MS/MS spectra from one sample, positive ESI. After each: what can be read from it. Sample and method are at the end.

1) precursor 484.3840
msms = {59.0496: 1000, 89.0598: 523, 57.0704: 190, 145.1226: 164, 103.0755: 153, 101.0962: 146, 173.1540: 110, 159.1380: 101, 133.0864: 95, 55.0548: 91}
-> Fragments with one fitting formula: 173.1540 C10H21O2+, 159.1380 C9H19O2+, 145.1226 C8H17O2+, 133.0864 C6H13O3+, 103.0755 C5H11O2+, 101.0962 C6H13O+, 89.0598 C4H9O2+, 59.0496 C3H7O+, 57.0704 C4H9+, 55.0548 C4H7+. Commonly read as 89.0598 (polyethylene glycol unit), though other structures fit. tR 5.0 min.

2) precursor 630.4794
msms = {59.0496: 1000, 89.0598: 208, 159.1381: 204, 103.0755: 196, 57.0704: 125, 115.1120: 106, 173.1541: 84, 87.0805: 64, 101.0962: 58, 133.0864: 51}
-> Ion C31H68NO11+, likely [M+NH4]+ of C31H64O11; structure open. Likely class: Organooxygen compounds. Estimated probability 0.75. tR 5.1 min.
Fragment ions: 57.0704 = C4H9+; 59.0496 = C3H7O+; 87.0805 = C5H11O+; 89.0598 = C4H9O2+; 101.0962 = C6H13O+; 103.0755 = C5H11O2+; 115.1120 = C7H15O+; 133.0864 = C6H13O3+; 159.1381 = C9H19O2+; 173.1541 = C10H21O2+

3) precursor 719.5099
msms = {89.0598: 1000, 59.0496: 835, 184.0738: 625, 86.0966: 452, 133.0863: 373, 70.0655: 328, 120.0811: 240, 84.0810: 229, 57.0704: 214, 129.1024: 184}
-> Fragments with one fitting formula: 133.0863 C6H13O3+, 129.1024 C6H13N2O+, 120.0811 C8H10N+, 89.0598 C4H9O2+, 86.0966 C5H12N+, 84.0810 C5H10N+, 70.0655 C4H8N+, 59.0496 C3H7O+, 57.0704 C4H9+. Commonly read as 133.0863 (polyethylene glycol unit), 120.0811 (phenylalanine immonium), 89.0598 (polyethylene glycol unit), though other structures fit. tR 5.1 min.

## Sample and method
Source: Homo sapiens
Instrument: Q Exactive
Study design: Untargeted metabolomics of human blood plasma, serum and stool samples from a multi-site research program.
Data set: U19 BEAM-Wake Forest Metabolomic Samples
Keywords: Serum, Plasma, Fecal
